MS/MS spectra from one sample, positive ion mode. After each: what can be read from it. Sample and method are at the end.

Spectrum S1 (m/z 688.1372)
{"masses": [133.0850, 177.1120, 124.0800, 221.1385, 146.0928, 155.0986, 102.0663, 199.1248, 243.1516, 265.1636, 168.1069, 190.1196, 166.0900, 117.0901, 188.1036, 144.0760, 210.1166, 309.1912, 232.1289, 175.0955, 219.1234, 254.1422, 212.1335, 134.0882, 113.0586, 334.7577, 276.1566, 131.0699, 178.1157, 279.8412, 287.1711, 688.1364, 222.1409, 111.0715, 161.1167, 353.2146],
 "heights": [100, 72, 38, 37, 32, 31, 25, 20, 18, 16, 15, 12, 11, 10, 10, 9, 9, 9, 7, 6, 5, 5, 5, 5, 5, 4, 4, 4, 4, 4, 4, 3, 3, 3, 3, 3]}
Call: Low-mass fragments fit 133.0850 C6H13O3+, 117.0901 C6H13O2+. Possible markers: 133.0850 (polyethylene glycol unit). No confident formula. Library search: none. It comes off at 436 s.

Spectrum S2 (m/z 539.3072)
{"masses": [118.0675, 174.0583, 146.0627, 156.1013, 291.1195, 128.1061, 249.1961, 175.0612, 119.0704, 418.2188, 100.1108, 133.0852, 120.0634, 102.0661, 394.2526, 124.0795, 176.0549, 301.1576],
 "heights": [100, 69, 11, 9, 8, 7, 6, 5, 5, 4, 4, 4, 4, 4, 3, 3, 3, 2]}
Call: Low-mass fragments fit 156.1013 C8H14NO2+, 128.1061 C7H14NO+. No confident formula. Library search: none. It comes off at 443 s.

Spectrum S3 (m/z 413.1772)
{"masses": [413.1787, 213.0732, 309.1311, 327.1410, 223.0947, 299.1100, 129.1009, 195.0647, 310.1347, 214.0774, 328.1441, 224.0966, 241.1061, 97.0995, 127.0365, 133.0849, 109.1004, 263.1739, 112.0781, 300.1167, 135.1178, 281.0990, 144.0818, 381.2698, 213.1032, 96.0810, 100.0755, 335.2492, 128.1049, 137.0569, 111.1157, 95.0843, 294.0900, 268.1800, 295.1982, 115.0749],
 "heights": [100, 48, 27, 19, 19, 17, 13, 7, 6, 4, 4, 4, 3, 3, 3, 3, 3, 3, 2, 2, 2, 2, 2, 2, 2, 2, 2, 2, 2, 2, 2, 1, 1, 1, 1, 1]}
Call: Low-mass fragments fit 133.0849 C6H13O3+, 109.1004 C8H13+, 97.0995 C7H13+. No confident formula. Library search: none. It comes off at 438 s.

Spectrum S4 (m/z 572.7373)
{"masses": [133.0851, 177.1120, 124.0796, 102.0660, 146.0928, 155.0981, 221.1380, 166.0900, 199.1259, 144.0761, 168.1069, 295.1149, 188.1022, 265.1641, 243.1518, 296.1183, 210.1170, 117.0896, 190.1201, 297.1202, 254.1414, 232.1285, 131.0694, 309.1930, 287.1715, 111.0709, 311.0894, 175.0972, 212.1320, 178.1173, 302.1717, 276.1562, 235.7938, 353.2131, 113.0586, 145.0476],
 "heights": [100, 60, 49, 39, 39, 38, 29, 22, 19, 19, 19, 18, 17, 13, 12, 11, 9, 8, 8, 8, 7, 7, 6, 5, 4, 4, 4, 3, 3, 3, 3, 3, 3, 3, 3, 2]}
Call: Low-mass fragments fit 133.0851 C6H13O3+, 131.0694 C6H11O3+. Possible markers: 133.0851 (polyethylene glycol unit). No confident formula. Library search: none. It comes off at 443 s.

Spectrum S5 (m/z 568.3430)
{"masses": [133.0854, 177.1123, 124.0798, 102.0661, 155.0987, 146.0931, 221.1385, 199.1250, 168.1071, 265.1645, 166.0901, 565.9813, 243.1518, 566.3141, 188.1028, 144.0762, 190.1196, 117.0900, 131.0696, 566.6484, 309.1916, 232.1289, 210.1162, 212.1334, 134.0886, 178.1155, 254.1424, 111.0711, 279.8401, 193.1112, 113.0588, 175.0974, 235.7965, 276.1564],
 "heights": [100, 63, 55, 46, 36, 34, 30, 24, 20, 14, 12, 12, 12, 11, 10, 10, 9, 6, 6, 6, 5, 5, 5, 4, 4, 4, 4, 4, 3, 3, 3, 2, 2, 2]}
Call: Low-mass fragments fit 133.0854 C6H13O3+, 131.0696 C6H11O3+, 117.0900 C6H13O2+. Possible markers: 133.0854 (polyethylene glycol unit). No confident formula. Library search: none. It comes off at 439 s.

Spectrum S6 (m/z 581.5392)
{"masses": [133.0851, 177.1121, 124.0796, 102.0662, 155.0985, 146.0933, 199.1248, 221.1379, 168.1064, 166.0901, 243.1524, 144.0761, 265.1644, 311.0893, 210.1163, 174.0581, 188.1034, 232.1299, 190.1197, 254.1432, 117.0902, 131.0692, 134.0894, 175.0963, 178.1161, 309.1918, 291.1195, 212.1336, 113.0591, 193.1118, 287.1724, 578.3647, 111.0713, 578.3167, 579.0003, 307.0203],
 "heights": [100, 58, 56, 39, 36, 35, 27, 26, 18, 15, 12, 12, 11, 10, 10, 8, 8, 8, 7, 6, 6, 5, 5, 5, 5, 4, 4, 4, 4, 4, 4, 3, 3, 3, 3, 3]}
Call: Low-mass fragments fit 133.0851 C6H13O3+, 131.0692 C6H11O3+, 117.0902 C6H13O2+. Possible markers: 133.0851 (polyethylene glycol unit). No confident formula. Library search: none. It comes off at 442 s.

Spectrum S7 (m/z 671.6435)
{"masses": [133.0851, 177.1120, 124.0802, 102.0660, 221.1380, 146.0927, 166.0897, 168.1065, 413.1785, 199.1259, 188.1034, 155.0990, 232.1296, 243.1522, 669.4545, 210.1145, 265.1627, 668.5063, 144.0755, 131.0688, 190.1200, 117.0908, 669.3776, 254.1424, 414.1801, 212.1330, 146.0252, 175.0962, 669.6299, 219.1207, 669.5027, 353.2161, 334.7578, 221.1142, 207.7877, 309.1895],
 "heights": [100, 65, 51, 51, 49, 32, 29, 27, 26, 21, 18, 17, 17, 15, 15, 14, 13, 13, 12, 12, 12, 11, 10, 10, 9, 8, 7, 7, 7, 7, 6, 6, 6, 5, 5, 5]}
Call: Low-mass fragments fit 133.0851 C6H13O3+, 117.0908 C6H13O2+. Possible markers: 133.0851 (polyethylene glycol unit). No confident formula. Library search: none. It comes off at 437 s.

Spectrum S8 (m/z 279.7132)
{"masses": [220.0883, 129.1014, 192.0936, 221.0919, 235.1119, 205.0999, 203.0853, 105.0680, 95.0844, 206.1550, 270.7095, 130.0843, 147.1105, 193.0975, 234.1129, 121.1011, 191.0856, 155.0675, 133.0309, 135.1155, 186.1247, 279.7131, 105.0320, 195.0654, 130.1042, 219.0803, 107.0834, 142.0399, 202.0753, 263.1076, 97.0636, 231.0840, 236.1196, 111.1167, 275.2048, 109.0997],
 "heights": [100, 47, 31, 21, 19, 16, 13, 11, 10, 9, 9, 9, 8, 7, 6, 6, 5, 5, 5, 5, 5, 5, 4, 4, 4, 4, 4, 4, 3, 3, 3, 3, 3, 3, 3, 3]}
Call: No confident formula. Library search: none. It comes off at 435 s.

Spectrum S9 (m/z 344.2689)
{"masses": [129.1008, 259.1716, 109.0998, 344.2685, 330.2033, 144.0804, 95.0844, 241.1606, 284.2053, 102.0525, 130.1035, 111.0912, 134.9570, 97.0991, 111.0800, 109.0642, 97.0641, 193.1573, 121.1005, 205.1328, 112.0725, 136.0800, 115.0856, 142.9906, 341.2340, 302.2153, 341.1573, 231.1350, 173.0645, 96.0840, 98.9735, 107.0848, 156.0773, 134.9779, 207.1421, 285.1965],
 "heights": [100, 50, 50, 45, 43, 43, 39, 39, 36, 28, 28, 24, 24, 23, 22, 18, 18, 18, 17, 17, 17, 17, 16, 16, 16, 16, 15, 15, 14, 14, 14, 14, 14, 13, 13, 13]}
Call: Low-mass fragments fit 121.1005 C9H13+, 115.0856 C5H11N2O+, 111.0912 C6H11N2+, 111.0800 C7H11O+, 109.0998 C8H13+, 109.0642 C7H9O+, 107.0848 C8H11+, 97.0641 C6H9O+, 95.0844 C7H11+. No confident formula. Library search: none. It comes off at 437 s.

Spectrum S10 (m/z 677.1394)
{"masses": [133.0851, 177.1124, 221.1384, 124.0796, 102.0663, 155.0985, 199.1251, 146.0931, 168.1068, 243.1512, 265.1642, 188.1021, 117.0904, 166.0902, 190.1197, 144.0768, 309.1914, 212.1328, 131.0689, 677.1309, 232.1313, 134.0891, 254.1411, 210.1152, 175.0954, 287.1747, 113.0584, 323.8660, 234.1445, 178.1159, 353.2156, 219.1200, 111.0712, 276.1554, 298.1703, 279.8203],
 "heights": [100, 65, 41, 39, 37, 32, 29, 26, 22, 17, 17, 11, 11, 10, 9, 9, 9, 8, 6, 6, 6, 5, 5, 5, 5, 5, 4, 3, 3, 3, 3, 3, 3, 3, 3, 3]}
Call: Low-mass fragments fit 133.0851 C6H13O3+, 117.0904 C6H13O2+. Possible markers: 133.0851 (polyethylene glycol unit). No confident formula. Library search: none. It comes off at 435 s.

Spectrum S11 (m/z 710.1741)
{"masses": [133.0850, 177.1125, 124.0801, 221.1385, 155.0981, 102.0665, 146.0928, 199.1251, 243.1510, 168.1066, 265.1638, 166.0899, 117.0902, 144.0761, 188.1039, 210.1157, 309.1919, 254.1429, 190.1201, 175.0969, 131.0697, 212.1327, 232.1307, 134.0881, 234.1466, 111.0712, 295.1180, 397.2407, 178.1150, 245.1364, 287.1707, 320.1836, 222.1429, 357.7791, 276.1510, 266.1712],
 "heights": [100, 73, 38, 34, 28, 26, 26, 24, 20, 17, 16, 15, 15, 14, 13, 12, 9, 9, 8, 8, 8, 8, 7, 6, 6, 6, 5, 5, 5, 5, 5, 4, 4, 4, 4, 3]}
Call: Low-mass fragments fit 133.0850 C6H13O3+, 131.0697 C6H11O3+, 117.0902 C6H13O2+. Possible markers: 133.0850 (polyethylene glycol unit). No confident formula. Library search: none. It comes off at 440 s.

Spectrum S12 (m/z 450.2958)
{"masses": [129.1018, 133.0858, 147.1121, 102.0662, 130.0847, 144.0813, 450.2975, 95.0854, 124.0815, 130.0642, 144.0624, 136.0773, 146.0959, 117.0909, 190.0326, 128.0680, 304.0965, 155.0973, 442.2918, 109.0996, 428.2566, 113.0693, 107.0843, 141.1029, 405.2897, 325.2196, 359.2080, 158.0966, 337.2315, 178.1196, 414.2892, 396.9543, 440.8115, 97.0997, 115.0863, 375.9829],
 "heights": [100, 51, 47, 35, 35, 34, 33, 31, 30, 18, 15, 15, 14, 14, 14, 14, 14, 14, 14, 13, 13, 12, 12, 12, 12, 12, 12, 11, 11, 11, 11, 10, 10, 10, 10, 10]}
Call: Low-mass fragments fit 146.0959 C10H12N+, 130.0642 C9H8N+, 115.0863 C5H11N2O+, 113.0693 C5H9N2O+, 109.0996 C8H13+, 107.0843 C8H11+, 97.0997 C7H13+, 95.0854 C7H11+. Possible markers: 130.0642 (indole methylene). No confident formula. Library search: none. It comes off at 436 s.

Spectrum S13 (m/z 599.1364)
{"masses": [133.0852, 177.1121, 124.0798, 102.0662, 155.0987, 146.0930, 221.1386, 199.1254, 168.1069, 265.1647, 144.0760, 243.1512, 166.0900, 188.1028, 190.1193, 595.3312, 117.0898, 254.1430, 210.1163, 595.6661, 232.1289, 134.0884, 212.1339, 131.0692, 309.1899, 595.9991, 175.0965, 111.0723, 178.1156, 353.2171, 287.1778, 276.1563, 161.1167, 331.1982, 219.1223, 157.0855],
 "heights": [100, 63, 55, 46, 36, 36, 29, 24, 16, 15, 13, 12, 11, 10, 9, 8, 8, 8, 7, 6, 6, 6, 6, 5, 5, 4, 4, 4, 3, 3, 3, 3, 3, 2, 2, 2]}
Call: Low-mass fragments fit 133.0852 C6H13O3+, 131.0692 C6H11O3+. Possible markers: 133.0852 (polyethylene glycol unit). No confident formula. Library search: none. It comes off at 442 s.

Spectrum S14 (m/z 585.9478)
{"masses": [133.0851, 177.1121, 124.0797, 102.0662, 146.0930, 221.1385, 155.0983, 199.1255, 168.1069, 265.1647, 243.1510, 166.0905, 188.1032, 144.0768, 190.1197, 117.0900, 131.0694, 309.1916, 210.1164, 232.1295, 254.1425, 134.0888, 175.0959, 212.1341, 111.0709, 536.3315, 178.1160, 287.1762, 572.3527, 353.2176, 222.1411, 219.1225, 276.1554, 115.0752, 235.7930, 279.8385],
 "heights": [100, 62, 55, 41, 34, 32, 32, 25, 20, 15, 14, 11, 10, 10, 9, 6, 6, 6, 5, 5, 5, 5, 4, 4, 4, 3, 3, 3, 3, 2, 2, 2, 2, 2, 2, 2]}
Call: Low-mass fragments fit 133.0851 C6H13O3+, 131.0694 C6H11O3+, 117.0900 C6H13O2+. Possible markers: 133.0851 (polyethylene glycol unit). No confident formula. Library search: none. It comes off at 441 s.

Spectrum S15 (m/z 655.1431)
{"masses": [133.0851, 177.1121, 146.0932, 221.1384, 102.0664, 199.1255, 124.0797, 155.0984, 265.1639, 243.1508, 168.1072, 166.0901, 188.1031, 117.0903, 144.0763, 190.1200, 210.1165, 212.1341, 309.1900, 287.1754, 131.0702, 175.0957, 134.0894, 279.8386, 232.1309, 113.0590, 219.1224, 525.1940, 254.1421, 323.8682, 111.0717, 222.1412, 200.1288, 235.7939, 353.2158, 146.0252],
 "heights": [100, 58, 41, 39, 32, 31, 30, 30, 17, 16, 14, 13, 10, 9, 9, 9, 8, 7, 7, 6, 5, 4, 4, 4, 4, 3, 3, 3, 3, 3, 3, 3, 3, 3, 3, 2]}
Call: Low-mass fragments fit 133.0851 C6H13O3+, 117.0903 C6H13O2+. Possible markers: 133.0851 (polyethylene glycol unit). No confident formula. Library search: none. It comes off at 434 s.

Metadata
Organism or sample type: Photorhabdus or Xenorhabdus
MS platform: impact
Preparation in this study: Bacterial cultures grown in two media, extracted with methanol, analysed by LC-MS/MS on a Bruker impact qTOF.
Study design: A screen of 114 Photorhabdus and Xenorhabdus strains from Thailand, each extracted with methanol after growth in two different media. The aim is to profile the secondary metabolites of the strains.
Material: bacterial culture extract
Method: Bruker impact qTOF LC-MS/MS
Extract: methanol
Project: PhotoXeno Thai screen
MassIVE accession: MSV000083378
